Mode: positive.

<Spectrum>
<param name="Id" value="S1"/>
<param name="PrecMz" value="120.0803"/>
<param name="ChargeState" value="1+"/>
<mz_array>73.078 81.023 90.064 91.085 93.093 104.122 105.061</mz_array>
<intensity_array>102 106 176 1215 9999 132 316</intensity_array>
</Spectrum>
Best ion formula, uncertain: C8H10N+. A better scan would help confirm this. Much of the strong signal is not assigned to this ion. Observed at 8.0 min.

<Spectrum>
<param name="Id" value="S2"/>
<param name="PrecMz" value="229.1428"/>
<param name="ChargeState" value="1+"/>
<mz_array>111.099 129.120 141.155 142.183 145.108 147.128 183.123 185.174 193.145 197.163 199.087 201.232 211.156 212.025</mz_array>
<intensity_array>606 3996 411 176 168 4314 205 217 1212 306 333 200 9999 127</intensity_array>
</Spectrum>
Best ion formula, uncertain: C12H21O4+. A better scan would help confirm this. Much of the strong signal is not assigned to this ion. Observed at 8.2 min.

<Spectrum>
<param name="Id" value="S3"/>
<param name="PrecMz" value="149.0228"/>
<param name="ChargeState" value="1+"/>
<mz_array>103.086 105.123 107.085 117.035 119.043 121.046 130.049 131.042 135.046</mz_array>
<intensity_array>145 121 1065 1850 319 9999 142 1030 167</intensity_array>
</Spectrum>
Best ion formula, uncertain: C8H5O3+. A better scan would help confirm this. Much of the strong signal is not assigned to this ion. Observed at 7.8 min.

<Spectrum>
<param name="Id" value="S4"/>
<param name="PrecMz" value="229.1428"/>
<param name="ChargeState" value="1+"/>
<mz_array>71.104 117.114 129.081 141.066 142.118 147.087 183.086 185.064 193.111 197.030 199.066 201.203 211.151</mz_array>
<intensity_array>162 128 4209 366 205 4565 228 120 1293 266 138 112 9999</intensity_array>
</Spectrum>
Best ion formula, uncertain: C12H21O4+. A better scan would help confirm this. Much of the strong signal is not assigned to this ion. Observed at 7.8 min.

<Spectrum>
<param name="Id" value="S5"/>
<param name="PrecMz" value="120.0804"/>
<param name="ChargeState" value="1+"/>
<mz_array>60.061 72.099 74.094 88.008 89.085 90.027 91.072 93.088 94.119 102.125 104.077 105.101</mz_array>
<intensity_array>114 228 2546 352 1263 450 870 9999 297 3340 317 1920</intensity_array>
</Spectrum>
Best ion formula, uncertain: C8H10N+. A better scan would help confirm this. Much of the strong signal is not assigned to this ion. Observed at 7.9 min.

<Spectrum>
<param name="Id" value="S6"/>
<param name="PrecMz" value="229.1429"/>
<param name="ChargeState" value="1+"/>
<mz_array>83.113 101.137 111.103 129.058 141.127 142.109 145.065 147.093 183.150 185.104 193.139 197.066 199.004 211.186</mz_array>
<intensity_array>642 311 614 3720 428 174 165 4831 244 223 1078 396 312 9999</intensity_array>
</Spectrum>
Best ion formula, uncertain: C12H21O4+. A better scan would help confirm this. Much of the strong signal is not assigned to this ion. Observed at 8.2 min.

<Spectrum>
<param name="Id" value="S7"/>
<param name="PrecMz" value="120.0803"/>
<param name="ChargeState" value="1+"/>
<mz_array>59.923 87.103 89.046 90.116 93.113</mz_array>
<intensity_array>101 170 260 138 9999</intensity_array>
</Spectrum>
Composition C8H10N+; not identified further. A better scan would help confirm this. Much of the strong signal is not assigned to this ion. Observed at 8.0 min.

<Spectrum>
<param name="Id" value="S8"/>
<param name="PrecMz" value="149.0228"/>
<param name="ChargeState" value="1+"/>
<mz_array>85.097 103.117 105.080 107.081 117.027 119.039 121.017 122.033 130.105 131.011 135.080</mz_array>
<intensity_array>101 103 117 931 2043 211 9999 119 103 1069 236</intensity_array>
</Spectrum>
Best ion formula, uncertain: C8H5O3+. A better scan would help confirm this. Much of the strong signal is not assigned to this ion. Observed at 7.8 min.

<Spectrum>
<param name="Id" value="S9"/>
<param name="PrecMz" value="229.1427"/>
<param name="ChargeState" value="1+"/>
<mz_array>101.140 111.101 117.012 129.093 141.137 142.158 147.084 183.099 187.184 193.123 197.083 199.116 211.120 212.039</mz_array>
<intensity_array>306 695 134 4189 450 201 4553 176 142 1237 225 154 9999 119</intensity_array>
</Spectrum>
Best ion formula, uncertain: C12H21O4+. A better scan would help confirm this. Much of the strong signal is not assigned to this ion. Observed at 7.8 min.

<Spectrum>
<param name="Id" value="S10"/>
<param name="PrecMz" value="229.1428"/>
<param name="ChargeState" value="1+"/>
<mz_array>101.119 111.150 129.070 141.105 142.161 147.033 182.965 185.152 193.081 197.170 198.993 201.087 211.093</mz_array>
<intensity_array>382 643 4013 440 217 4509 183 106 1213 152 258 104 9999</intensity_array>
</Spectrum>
Best ion formula, uncertain: C12H21O4+. A better scan would help confirm this. Much of the strong signal is not assigned to this ion. Observed at 7.8 min.

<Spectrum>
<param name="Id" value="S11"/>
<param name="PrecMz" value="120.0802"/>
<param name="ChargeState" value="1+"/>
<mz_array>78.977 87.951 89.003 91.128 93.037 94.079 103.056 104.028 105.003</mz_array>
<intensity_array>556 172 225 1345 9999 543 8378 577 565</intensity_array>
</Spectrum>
Composition C8H10N+; not identified further. A better scan would help confirm this. Much of the strong signal is not assigned to this ion. Observed at 8.0 min.

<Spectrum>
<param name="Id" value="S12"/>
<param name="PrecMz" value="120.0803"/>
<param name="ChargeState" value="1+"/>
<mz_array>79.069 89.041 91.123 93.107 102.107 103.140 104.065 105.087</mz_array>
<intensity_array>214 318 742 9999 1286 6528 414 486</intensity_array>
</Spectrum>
Best ion formula, uncertain: C8H10N+. A better scan would help confirm this. Much of the strong signal is not assigned to this ion. Observed at 7.9 min.

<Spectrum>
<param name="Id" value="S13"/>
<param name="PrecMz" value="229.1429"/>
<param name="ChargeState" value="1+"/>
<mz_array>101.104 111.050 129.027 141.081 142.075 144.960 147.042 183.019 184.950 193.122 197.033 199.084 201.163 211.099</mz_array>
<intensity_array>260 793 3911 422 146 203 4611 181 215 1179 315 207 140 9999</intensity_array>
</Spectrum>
Best ion formula, uncertain: C12H21O4+. A better scan would help confirm this. Much of the strong signal is not assigned to this ion. Observed at 8.1 min.

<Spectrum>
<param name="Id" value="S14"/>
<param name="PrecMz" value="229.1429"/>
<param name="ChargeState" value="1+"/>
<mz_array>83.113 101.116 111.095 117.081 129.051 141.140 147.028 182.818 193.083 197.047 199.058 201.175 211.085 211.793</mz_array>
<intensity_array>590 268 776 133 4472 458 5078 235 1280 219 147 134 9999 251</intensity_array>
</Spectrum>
Best ion formula, uncertain: C12H21O4+. A better scan would help confirm this. Much of the strong signal is not assigned to this ion. Observed at 8.0 min.

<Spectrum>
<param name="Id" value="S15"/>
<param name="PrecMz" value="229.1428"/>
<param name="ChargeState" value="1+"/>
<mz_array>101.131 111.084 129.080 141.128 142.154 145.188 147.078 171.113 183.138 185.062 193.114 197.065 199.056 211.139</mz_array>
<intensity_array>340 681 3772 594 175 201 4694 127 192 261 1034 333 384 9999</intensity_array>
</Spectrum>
Best ion formula, uncertain: C12H21O4+. Much of the strong signal is not assigned to this ion. Observed at 8.2 min.

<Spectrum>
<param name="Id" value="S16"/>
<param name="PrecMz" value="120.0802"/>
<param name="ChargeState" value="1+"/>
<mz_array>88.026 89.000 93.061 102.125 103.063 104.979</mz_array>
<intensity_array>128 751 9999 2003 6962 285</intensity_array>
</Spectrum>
Best ion formula, uncertain: C8H10N+. A better scan would help confirm this. Much of the strong signal is not assigned to this ion. Observed at 8.2 min.

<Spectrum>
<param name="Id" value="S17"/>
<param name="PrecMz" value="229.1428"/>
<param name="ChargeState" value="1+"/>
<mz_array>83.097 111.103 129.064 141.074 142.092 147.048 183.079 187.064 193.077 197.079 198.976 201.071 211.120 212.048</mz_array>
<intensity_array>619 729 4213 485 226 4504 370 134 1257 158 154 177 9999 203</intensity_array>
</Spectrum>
Best ion formula, uncertain: C12H21O4+. A better scan would help confirm this. Much of the strong signal is not assigned to this ion. Observed at 7.9 min.

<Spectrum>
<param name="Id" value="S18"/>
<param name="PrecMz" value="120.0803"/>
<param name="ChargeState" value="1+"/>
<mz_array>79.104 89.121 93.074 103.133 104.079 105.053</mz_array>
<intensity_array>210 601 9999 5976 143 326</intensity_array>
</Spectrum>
Best ion formula, uncertain: C8H10N+. A better scan would help confirm this. Much of the strong signal is not assigned to this ion. Observed at 8.2 min.

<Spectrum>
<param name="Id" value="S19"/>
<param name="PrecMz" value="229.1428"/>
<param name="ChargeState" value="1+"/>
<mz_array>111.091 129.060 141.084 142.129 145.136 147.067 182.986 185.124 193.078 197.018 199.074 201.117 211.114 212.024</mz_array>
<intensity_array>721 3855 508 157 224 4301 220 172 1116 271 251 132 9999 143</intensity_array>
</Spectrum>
Best ion formula, uncertain: C12H21O4+. A better scan would help confirm this. Much of the strong signal is not assigned to this ion. Observed at 8.2 min.

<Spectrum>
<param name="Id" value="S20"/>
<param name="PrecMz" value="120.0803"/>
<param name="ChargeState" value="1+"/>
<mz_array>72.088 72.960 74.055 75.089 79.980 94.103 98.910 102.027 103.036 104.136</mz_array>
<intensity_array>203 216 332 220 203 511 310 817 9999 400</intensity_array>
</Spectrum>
Best ion formula, uncertain: C8H10N+. A better scan would help confirm this. Much of the strong signal is not assigned to this ion. Observed at 8.0 min.

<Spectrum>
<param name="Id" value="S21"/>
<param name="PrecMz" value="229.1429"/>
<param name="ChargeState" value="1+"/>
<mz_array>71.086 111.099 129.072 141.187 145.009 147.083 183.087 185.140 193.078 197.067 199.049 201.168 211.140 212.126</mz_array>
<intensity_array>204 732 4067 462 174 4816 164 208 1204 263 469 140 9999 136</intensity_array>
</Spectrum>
Best ion formula, uncertain: C12H21O4+. A better scan would help confirm this. Much of the strong signal is not assigned to this ion. Observed at 8.2 min.

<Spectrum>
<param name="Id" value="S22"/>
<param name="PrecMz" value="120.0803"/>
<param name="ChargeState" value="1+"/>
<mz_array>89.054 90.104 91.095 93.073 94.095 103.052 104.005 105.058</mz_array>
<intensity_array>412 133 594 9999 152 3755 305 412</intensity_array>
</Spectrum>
Best ion formula, uncertain: C8H10N+. Much of the strong signal is not assigned to this ion. Observed at 8.2 min.

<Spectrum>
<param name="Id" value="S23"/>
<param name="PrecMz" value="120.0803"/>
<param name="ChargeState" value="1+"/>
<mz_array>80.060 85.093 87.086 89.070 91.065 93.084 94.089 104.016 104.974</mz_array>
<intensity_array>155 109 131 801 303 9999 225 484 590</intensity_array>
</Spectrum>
Best ion formula, uncertain: C8H10N+. A better scan would help confirm this. Much of the strong signal is not assigned to this ion. Observed at 8.2 min.

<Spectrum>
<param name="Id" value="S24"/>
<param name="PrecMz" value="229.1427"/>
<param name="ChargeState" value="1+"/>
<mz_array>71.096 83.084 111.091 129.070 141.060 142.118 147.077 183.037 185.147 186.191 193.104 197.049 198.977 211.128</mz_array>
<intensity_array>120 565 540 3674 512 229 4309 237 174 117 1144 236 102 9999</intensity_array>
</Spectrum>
Ion C12H21O4+, likely [M+H]+ of C12H20O4; structure open. Much of the strong signal is not assigned to this ion. Observed at 8.0 min.

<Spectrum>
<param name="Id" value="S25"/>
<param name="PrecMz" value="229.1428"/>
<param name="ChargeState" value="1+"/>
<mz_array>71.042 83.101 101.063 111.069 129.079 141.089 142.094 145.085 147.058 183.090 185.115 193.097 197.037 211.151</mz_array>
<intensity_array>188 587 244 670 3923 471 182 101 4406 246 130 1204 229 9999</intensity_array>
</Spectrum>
Best ion formula, uncertain: C12H21O4+. A better scan would help confirm this. Much of the strong signal is not assigned to this ion. Observed at 7.9 min.

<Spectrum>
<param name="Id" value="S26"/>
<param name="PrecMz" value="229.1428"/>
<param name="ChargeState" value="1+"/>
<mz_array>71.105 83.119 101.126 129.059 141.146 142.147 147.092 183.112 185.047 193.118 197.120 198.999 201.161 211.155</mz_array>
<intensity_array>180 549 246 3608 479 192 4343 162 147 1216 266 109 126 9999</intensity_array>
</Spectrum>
Best ion formula, uncertain: C12H21O4+. A better scan would help confirm this. Much of the strong signal is not assigned to this ion. Observed at 7.9 min.

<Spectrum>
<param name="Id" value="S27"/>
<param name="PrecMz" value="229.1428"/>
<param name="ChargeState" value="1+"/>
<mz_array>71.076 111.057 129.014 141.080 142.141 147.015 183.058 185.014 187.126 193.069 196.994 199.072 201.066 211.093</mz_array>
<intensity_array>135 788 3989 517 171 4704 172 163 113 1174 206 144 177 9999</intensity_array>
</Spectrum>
Best ion formula, uncertain: C12H21O4+. A better scan would help confirm this. Much of the strong signal is not assigned to this ion. Observed at 7.9 min.

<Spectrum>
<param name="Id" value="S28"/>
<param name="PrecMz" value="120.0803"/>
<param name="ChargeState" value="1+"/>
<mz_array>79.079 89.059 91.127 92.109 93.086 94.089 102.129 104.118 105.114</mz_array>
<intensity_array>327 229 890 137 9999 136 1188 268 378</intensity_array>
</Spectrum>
Best ion formula, uncertain: C8H10N+. A better scan would help confirm this. Much of the strong signal is not assigned to this ion. Observed at 8.2 min.

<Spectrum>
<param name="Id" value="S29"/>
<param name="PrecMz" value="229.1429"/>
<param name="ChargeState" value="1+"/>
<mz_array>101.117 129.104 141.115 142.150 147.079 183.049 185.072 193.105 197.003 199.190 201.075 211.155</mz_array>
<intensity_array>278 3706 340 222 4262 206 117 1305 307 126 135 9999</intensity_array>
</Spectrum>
Best ion formula, uncertain: C12H21O4+. A better scan would help confirm this. Much of the strong signal is not assigned to this ion. Observed at 7.9 min.

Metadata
Organism: Homo sapiens
Acquired on: LTQ Orbitrap Velos (Thermo Scientific)
Material: maternal plasma
Title: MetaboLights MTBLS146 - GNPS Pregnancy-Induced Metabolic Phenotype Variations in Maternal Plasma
